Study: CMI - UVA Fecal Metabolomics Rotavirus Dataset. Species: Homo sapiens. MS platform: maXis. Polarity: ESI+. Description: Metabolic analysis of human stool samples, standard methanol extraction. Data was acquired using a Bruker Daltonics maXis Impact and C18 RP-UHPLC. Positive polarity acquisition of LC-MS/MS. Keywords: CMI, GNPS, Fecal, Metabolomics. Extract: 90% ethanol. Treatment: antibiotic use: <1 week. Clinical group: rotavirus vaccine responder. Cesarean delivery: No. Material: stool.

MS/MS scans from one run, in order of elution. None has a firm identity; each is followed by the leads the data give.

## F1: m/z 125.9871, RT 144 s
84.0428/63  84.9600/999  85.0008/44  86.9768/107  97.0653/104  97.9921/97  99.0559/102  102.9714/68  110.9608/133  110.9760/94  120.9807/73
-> Likely inorganic or metal-containing ion. Confidence 0.80.

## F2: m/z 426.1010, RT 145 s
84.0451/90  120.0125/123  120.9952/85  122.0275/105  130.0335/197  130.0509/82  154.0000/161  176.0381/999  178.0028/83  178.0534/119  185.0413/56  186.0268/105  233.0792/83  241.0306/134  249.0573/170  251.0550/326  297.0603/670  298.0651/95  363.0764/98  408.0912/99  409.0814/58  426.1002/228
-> Candidate ion formulas, none certain: C14H24N3O8S2+, score 0.40. Fragments with one fitting formula: 130.0509 C5H8NO3+, 84.0451 C4H6NO+.

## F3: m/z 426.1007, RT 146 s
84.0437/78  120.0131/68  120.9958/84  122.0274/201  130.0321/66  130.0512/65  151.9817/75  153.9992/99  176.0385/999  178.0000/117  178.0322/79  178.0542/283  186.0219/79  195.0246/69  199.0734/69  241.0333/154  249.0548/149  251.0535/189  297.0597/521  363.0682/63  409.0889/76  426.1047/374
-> Candidate ion formulas, none certain: C14H24N3O8S2+, score 0.44. Fragments with one fitting formula: 130.0512 C5H8NO3+.

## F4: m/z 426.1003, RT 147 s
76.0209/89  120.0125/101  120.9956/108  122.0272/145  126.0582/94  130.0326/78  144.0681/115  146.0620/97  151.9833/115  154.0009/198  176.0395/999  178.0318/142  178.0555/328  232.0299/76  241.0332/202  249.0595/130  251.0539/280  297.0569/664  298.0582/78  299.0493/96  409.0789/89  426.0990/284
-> Precursor loses C5H7NO3 to 297.0569.

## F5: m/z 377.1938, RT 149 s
84.0431/244  96.0446/215(C5H6NO+)  98.0618/131  109.0280/149(C6H5O2+)  115.0870/385(C5H11N2O+)  116.0724/219  126.0561/241(C6H8NO2+)  138.0566/662  144.0660/259(C6H10NO3+)  150.0914/152(C9H12NO+)  181.0983/145(C9H13N2O2+)  188.0732/140  198.1127/173(C10H16NO3+)  199.1206/113  215.1420/146  216.1257/522(C13H16N2O+•)  244.1269/150  293.1481/197  341.1709/999(C16H25N2O6+ (loss of 2 H2O))  342.1779/143(C16H26N2O6+•)  359.1802/371  377.1914/276(C16H29N2O8+ precursor)
-> Ion formula probably C16H29N2O8+. Confidence 0.53.

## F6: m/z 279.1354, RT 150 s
87.0323/37  91.0531/94  107.0488/44(C7H7O+)  114.0567/24  116.0705/999(C5H10NO2+)  119.0496/67(C8H7O+)  121.0656/33  132.1006/25  136.0767/953(C8H10NO+)  137.0794/44  145.0706/65  147.0467/92  208.9904/38  214.1444/143  232.1554/33  234.1154/29  242.1396/219  251.0742/24  260.1495/359  261.1512/83  262.1190/68  279.1364/276(C14H19N2O4+ precursor)
-> Tentatively tyrosyl-proline, NC(Cc1ccc(O)cc1)C(=O)N1CCCC1C(=O)O or a related isomer (C14H18N2O4, [M+H]+). Class: Carboxylic acids and derivatives. Confidence 0.57.
Structure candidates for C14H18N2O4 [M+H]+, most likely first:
  tyrosyl-proline, NC(Cc1ccc(O)cc1)C(=O)N1CCCC1C(=O)O: 0.57
  something else: 0.43

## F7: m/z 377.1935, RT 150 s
84.0791/160  85.0855/107  98.0629/141  115.0508/109(C4H7N2O2+)  120.0796/228  126.0540/155  138.0551/511(C7H8NO2+)  146.0602/191(C9H8NO+)  150.0936/140  154.0845/121  188.0708/456(C11H10NO2+)  198.1106/146  205.1008/166  215.1423/104  216.1236/730(C10H18NO4+)  234.1379/115(C13H18N2O2+•)  244.1347/177(C15H18NO2+)  263.1290/156(C15H19O4+)  293.1503/397(C15H21N2O4+ (loss of CH8O4))  341.1742/999(C16H25N2O6+ (loss of 2 H2O))  359.1758/181  377.1905/272(C16H29N2O8+ precursor)
-> C16H29N2O8+; most likely C16H28N2O8 as [M+H]+. No structure assigned. A better scan would help confirm this. Confidence 0.75.

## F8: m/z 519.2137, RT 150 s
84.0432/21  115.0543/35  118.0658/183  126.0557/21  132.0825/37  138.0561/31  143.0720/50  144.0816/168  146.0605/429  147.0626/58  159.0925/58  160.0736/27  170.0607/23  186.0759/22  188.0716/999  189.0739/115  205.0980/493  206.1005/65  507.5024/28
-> Fragments with one fitting formula: 159.0925 C10H11N2+, 144.0816 C10H10N+, 118.0658 C8H8N+.
